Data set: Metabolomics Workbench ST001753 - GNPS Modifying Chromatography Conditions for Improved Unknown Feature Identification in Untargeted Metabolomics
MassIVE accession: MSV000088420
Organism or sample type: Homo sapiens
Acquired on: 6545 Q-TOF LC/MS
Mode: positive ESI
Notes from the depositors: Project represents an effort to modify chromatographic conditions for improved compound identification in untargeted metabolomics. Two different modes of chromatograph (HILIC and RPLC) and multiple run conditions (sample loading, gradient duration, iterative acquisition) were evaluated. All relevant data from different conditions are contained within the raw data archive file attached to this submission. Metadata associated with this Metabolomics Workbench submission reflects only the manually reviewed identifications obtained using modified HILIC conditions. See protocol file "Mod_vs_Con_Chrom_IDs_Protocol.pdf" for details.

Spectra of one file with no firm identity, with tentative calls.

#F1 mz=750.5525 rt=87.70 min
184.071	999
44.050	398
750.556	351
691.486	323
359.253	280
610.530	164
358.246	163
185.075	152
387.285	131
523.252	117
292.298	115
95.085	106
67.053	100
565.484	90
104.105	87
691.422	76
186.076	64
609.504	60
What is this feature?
Low-mass fragments fit 95.085 C7H11+, 44.050 C2H6N+.

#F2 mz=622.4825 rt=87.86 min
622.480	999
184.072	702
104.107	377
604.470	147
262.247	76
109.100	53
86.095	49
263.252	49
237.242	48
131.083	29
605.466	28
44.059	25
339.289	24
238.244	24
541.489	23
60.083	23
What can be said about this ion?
Probably PC O-25:0, C33H68NO7P, as [M+H]+. (p = 0.76).
Assigned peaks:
  86.095 C5H12N+
  104.107 C5H14NO+
  109.100 C8H13+
  184.072 C5H15NO4P+
  604.470 C33H67NO6P+ (loss of H2O)
  622.480 precursor

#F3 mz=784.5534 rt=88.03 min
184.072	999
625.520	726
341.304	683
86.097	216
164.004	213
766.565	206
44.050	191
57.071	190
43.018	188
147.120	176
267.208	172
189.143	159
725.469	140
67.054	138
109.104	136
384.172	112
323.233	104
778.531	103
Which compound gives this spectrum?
Low-mass fragments fit 86.097 C5H12N+, 67.054 C5H7+, 44.050 C2H6N+, 43.018 C2H3O+.

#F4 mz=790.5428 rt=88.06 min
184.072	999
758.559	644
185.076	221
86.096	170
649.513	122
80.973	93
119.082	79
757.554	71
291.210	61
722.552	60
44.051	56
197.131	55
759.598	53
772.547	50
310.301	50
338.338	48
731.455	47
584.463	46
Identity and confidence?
Low-mass fragments fit 86.096 C5H12N+, 44.051 C2H6N+.

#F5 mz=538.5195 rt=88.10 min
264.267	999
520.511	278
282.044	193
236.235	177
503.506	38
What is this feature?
C34H68NO3+; most likely C34H67NO3 as [M+H]+. No structure assigned. Class: Sphingolipids. (p = 0.76).
Assigned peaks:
  236.235 C16H30N+
  264.267 C18H34N+
  520.511 C34H66NO2+ (loss of H2O)

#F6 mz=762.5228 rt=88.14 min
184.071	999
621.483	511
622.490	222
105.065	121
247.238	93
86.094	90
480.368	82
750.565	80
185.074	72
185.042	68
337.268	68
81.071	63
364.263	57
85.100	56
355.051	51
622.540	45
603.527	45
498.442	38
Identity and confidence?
The ion is C40H77NO10P+.

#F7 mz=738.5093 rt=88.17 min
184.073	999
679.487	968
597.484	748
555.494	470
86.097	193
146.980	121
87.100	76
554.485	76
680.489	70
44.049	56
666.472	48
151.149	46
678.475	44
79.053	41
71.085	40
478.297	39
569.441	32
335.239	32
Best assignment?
The ion is C41H73NO8P+. This scan alone may not settle the call. (p = 0.93).
Assigned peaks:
  44.049 C2H6N+
  71.085 C5H11+
  86.097 C5H12N+
  151.149 C11H19+
  184.073 C5H15NO4P+
  555.494 C34H67O5+

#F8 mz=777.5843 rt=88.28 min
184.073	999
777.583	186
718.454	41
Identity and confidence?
C45H82N2O6P+; most likely C45H81N2O6P as [M+H]+. No structure assigned. (p = 0.85).
Assigned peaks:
  184.073 C5H15NO4P+
  777.583 precursor

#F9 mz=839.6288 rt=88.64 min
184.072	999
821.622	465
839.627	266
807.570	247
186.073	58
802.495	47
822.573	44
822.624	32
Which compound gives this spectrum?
C47H88N2O8P+; most likely C47H84NO8P as [M+NH4]+. No structure assigned. (p = 0.74).
Assigned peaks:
  184.072 C5H15NO4P+
  839.627 precursor

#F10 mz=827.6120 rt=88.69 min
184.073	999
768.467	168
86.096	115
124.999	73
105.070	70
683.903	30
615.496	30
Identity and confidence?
Low-mass fragments fit 105.070 C8H9+, 86.096 C5H12N+.

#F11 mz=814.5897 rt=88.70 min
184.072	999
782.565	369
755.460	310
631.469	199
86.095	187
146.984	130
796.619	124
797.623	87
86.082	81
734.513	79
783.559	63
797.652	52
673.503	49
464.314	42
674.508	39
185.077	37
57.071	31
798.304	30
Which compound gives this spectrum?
Neutral losses: CH4O to 782.565. Low-mass fragments fit 86.095 C5H12N+.

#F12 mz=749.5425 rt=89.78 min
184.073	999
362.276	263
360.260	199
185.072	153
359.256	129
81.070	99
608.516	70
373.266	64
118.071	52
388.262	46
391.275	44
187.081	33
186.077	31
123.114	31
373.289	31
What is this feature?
Best ion formula, uncertain: C39H78N2O9P+. (p = 0.74).
Assigned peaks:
  81.070 C6H9+
  184.073 C5H15NO4P+
  359.256 C23H35O3+
  608.516 C37H71NO3P+

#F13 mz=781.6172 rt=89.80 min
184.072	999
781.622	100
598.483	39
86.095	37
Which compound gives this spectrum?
C45H86N2O6P+; most likely C45H85N2O6P as [M+H]+. No structure assigned. Class: Sphingolipids. (p = 0.72).
Assigned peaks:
  184.072 C5H15NO4P+
  781.622 precursor

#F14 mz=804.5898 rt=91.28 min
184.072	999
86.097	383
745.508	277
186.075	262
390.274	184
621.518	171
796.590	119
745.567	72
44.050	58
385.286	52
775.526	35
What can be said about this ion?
Best ion formula, uncertain: C45H84NNaO7P+. Class: Glycerophospholipids. (p = 0.81).
Assigned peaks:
  44.050 C2H6N+
  86.097 C5H12N+
  745.508 C42H75NaO7P+ (loss of C3H9N)

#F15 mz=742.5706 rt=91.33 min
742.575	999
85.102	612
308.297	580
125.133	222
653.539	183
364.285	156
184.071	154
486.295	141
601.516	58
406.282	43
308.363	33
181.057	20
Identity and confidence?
Best ion formula, uncertain: C42H81NO7P+. (p = 0.57).
Assigned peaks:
  85.102 C6H13+
  125.133 C9H17+
  364.285 C22H38NO3+
  486.295 C25H45NO6P+
  601.516 C39H69O4+
  742.575 precursor

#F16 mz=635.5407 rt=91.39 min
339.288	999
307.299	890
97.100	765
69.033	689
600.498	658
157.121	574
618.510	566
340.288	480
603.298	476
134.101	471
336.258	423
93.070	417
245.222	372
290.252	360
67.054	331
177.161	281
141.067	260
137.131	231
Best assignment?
Low-mass fragments fit 97.100 C7H13+, 93.070 C7H9+, 67.054 C5H7+.

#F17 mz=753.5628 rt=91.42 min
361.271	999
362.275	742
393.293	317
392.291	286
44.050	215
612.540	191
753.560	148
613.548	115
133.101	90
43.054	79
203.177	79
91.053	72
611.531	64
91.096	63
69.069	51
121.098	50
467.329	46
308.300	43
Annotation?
Neutral losses: C2H8NO4P to 612.540. Low-mass fragments fit 133.101 C10H13+, 69.069 C5H9+, 44.050 C2H6N+, 43.054 C3H7+.

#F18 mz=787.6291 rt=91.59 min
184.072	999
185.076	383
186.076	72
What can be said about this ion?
Best ion formula, uncertain: C44H88N2O7P+. (p = 0.58).
Assigned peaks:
  184.072 C5H15NO4P+

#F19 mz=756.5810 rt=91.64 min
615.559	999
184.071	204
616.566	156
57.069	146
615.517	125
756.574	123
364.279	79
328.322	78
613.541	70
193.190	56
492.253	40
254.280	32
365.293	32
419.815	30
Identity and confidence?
Tentative formulas, best first: C39H82NO12+, score 0.08. Neutral losses: C2H8NO4P to 615.559. Low-mass fragments fit 57.069 C4H9+.

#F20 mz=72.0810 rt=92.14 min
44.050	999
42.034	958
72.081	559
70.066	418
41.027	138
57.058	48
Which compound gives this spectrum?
Best ion formula, uncertain: C4H10N+. Possibly formed in the source. (p = 0.87).
Assigned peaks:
  42.034 C2H4N+ (loss of C2H6)
  44.050 C2H6N+ (loss of C2H4)
  72.081 precursor

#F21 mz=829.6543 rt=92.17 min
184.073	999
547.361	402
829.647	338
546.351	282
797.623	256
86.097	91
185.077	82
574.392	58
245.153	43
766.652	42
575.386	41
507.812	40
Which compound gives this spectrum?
Neutral losses: CH4O to 797.623. Low-mass fragments fit 86.097 C5H12N+.

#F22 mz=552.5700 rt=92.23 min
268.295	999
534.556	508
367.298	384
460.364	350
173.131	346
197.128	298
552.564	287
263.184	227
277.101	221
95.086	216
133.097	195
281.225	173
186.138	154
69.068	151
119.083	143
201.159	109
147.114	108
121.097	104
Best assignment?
Best ion formula, uncertain: C36H74NO2+. Much of the strong signal is not assigned to this ion.

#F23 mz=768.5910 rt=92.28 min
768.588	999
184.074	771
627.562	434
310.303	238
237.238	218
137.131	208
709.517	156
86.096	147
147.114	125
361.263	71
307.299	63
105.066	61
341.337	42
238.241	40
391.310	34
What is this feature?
Best ion formula, uncertain: C44H83NO7P+. (p = 0.74).
Assigned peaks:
  86.096 C5H12N+
  307.299 C21H39O+
  709.517 C41H74O7P+ (loss of C3H9N)
  768.588 precursor

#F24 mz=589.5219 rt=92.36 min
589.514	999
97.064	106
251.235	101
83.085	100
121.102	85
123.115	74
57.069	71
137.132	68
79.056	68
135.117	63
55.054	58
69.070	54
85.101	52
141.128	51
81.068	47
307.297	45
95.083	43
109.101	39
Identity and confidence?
Tentative formulas, best first: C38H69O4+, score 0.20. Low-mass fragments fit 141.128 C9H17O+, 135.117 C10H15+, 121.102 C9H13+, 109.101 C8H13+, 85.101 C6H13+, 83.085 C6H11+, 69.070 C5H9+, 57.069 C4H9+, 55.054 C4H7+.

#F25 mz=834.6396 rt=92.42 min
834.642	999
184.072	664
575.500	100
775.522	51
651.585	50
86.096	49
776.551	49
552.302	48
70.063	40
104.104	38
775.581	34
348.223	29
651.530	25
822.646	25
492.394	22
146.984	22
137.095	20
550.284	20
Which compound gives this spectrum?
Best ion formula, uncertain: C49H89NO7P+.
Assigned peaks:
  86.096 C5H12N+
  184.072 C5H15NO4P+
  575.500 C37H67O4+
  776.551 C45H79NO7P+ (loss of C4H10)
  834.642 precursor
